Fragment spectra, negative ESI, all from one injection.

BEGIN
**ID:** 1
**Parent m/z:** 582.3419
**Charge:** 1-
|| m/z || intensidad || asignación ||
|| 97.084 || 0.028 ||  ||
|| 148.808 || 0.051 ||  ||
|| 148.816 || 0.089 ||  ||
|| 148.826 || 0.123 ||  ||
|| 148.836 || 0.159 ||  ||
|| 148.845 || 0.086 ||  ||
|| 148.854 || 0.055 ||  ||
|| 148.863 || 0.043 ||  ||
|| 148.872 || 0.029 ||  ||
|| 155.905 || 0.032 ||  ||
|| 278.796 || 0.039 ||  ||
|| 294.877 || 0.032 ||  ||
|| 295.229 || 0.042 || C18H31O3- ||
|| 297.243 || 1.000 || C18H33O3- ||
|| 329.734 || 0.031 ||  ||
|| 360.845 || 0.035 ||  ||
|| 416.339 || 0.034 ||  ||
|| 465.501 || 0.031 ||  ||
|| 522.320 || 0.251 || C25H49NO8P- (C2H4O2 lost) ||
|| 574.814 || 0.033 ||  ||
END
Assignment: Tentatively the lipid LPC 18:1;O (C26H52NO8P, [M+HCOO]-). A better scan would help confirm this. (p = 0.62). Eluted at 1.3 min. CE 30.

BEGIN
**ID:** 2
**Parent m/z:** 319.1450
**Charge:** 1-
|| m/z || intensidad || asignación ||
|| 95.968 || 0.014 ||  ||
|| 151.072 || 0.014 ||  ||
|| 152.880 || 0.015 ||  ||
|| 220.192 || 0.016 ||  ||
|| 262.075 || 1.000 || C16H10N2O2-• ||
END
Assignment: Tentative composition C20H19N2O2-. (p = 0.54). Eluted at 1.3 min. CE 30.
Possible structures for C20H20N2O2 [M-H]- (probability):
- Feprazone, CC(C)=CCC1C(=O)N(c2ccccc2)N(c2ccccc2)C1=O 0.11
- something else 0.89

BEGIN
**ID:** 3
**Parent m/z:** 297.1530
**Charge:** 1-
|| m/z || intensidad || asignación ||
|| 183.012 || 0.062 || C8H7O3S- ||
|| 184.020 || 0.034 || C8H8O3S-• ||
|| 279.233 || 0.006 ||  ||
|| 297.153 || 1.000 || C16H25O3S- precursor ||
END
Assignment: Ion C16H25O3S-, likely [M-H]- of C16H26O3S; structure open. Class: Benzene and substituted derivatives. (p = 0.76). Eluted at 1.5 min. CE 30.
Possible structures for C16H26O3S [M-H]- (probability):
- 4-decylbenzenesulfonic acid, CCCCCCCCCCc1ccc(S(=O)(=O)O)cc1 0.28
- 4-decan-3-ylbenzenesulfonic acid, CCCCCCCC(CC)c1ccc(S(=O)(=O)O)cc1 0.05
- 4-(7-methylnonan-3-yl)benzenesulfonic acid, CCC(C)CCCC(CC)c1ccc(S(=O)(=O)O)cc1 0.04
- 4-decan-2-ylbenzenesulfonic acid, CCCCCCCCC(C)c1ccc(S(=O)(=O)O)cc1 0.03
- something else 0.60

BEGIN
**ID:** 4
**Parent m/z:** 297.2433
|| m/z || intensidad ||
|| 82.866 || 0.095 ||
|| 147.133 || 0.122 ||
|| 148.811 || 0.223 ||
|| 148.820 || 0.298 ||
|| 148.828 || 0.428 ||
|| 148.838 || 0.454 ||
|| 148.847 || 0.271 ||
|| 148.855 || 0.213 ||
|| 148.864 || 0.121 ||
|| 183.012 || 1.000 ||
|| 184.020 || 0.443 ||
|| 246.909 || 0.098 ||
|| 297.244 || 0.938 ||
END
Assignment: Ion formula C18H33O3-; adduct and structure open. A better scan would help confirm this. The spectrum may be mixed. Eluted at 1.6 min. CE 30.

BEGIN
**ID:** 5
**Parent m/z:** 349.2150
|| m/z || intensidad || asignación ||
|| 79.102 || 0.094 ||  ||
|| 80.962 || 0.102 ||  ||
|| 87.919 || 0.093 ||  ||
|| 101.053 || 0.104 ||  ||
|| 109.136 || 0.091 ||  ||
|| 167.208 || 0.097 ||  ||
|| 201.113 || 0.223 || C10H17O4- ||
|| 261.997 || 0.115 ||  ||
|| 313.238 || 1.000 || C18H33O4- (HCl lost) ||
END
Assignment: Tentative composition C18H34ClO4-. A better scan would help confirm this. (p = 0.74). Eluted at 1.7 min. CE 30.

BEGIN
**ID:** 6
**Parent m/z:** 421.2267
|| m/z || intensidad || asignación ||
|| 80.965 || 1.000 || HO3S- ||
|| 137.904 || 0.087 ||  ||
|| 209.095 || 0.095 ||  ||
|| 233.121 || 0.089 || C11H21O3S- ||
|| 251.002 || 0.093 ||  ||
|| 375.249 || 0.129 ||  ||
|| 421.228 || 0.218 || C20H37O7S- precursor ||
END
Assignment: Tentatively Docusate, CCCCC(CC)COC(=O)CC(C(=O)OCC(CC)CCCC)S(=O)(=O)O (C20H38O7S, [M-H]-). Class: Fatty Acyls. (p = 0.61). Eluted at 1.9 min. CE 30.
Possible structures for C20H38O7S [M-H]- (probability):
- Docusate, CCCCC(CC)COC(=O)CC(C(=O)OCC(CC)CCCC)S(=O)(=O)O 0.61
- 1,4-dioctoxy-1,4-dioxobutane-2-sulfonic acid, CCCCCCCCOC(=O)CC(C(=O)OCCCCCCCC)S(=O)(=O)O 0.12
- something else 0.27

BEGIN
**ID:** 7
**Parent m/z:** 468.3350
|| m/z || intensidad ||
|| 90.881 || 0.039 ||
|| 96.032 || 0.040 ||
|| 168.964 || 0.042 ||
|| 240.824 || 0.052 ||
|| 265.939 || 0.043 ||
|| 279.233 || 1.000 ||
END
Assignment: Candidate ion formulas, none certain: C26H46NO6-, score 0.08. Eluted at 2.5 min. CE 30.

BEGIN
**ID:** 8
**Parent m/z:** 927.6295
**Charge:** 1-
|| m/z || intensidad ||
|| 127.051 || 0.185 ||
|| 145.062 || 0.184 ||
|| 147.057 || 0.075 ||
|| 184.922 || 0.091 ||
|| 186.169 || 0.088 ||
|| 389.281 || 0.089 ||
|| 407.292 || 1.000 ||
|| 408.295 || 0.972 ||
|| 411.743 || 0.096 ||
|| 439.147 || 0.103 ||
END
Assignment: Unknown. Eluted at 2.7 min. CE 30.

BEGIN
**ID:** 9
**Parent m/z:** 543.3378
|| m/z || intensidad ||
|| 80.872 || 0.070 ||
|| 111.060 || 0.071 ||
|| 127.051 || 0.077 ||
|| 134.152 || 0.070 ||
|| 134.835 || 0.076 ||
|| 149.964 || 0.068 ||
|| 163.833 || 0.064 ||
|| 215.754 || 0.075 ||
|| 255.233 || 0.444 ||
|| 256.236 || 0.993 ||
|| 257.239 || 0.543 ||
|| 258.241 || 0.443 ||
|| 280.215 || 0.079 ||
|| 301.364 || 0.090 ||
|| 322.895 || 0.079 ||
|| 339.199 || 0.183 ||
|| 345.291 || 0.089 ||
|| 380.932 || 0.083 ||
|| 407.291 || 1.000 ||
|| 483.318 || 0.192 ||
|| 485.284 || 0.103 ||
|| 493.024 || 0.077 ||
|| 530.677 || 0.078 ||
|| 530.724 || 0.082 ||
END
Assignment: Mass differences fit C2H4O2 to 483.318. Eluted at 3.0 min. CE 30.

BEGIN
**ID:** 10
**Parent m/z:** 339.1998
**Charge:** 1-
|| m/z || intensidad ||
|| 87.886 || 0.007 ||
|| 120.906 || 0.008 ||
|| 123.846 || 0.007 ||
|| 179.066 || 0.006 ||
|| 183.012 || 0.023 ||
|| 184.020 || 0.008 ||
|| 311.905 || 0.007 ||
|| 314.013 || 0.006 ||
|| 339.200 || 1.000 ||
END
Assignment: Tentative composition C19H31O3S-. A better scan would help confirm this. Eluted at 3.0 min. CE 30.

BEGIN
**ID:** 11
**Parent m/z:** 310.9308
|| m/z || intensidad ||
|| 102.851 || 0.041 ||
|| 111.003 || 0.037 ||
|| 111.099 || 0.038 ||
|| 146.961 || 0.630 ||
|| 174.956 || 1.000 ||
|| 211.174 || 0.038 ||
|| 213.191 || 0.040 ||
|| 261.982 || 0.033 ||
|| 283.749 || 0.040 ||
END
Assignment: Likely inorganic or metal-containing ion. (p = 0.65) The spectrum may be mixed. Eluted at 3.1 min. CE 30.

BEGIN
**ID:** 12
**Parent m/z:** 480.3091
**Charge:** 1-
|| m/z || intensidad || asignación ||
|| 84.902 || 0.043 ||  ||
|| 110.987 || 0.042 ||  ||
|| 177.194 || 0.065 ||  ||
|| 229.259 || 0.047 ||  ||
|| 255.233 || 1.000 || C16H31O2- ||
|| 447.984 || 0.053 ||  ||
END
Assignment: Tentative composition C23H47NO7P-. (p = 0.57). Eluted at 3.1 min. CE 30.
Possible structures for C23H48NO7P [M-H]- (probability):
- CCCCCCCCCCCCCCCC(=O)OCC(O)COP(=O)(O)OCCN(C)C 0.10
- CCCCCCCCCCCCCCCC(=O)OC(COCC)COP(=O)(O)OCCN 0.06
- something else 0.84

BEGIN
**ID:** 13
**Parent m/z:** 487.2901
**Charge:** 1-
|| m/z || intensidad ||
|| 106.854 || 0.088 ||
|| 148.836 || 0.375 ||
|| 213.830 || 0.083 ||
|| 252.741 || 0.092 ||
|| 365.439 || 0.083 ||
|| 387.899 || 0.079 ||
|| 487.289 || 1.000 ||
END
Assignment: Tentative composition C25H43O9-. A better scan would help confirm this. Eluted at 3.8 min. CE 30.

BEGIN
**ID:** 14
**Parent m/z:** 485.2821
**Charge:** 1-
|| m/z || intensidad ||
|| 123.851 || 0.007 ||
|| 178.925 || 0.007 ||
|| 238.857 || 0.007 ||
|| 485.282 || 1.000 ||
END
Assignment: Tentative composition C29H42O4P-. Eluted at 3.9 min. CE 30.

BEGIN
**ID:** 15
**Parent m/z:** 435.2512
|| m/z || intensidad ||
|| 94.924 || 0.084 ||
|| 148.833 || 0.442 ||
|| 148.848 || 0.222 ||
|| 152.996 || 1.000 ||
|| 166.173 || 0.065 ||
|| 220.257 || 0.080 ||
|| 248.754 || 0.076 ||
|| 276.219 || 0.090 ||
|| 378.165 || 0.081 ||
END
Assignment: Ion C21H40O7P-, likely [M-H]- of C21H41O7P; structure open. Eluted at 4.2 min. CE 30.

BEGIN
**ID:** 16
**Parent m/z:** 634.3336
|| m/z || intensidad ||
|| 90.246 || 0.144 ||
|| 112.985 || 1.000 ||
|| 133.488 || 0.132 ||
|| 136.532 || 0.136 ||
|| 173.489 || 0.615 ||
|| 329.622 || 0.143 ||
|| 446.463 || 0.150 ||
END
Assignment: Tentative composition C28H54NNaO11P-. Another ion of the same compound would help confirm this. Some main peaks are unassigned, so the spectrum may be mixed. Eluted at 4.4 min. CE 30.

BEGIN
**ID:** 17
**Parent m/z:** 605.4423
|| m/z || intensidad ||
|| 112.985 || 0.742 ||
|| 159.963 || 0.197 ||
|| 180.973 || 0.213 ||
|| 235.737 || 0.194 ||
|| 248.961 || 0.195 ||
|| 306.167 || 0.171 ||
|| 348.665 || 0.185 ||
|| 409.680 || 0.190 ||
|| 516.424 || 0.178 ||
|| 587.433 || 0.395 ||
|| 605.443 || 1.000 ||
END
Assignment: Tentative composition C36H61O7-. Some main peaks are unassigned, so the spectrum may be mixed. The spectrum may be mixed. Eluted at 4.4 min. CE 30.

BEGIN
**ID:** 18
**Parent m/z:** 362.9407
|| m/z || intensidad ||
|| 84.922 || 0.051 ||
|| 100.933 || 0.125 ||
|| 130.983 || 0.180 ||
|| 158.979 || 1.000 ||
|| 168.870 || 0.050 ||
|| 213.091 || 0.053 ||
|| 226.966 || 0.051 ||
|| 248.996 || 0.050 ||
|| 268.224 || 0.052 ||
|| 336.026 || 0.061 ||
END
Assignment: Likely inorganic or metal-containing ion. A better scan would help confirm this. (p = 0.78). Eluted at 4.5 min. CE 30.

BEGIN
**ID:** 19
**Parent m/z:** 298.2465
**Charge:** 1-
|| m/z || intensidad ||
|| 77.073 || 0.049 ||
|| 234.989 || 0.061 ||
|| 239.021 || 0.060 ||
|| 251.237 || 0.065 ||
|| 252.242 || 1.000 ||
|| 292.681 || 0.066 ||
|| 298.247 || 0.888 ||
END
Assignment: Tentative composition C18H33O3-. What was isolated is the M+1 isotope of that ion. Eluted at 5.2 min. CE 30.

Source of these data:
Sample origin: Helicoverpa armigera
Mass spectrometer: Thermo Fusion Tribrid Orbitrap
Method: negative mode
Material: whole larvae
Treatment: artificial diet (control)
Time: early response (0.5-6 h)
Medium: artificial diet
Sample metadata: sample source: Early
Data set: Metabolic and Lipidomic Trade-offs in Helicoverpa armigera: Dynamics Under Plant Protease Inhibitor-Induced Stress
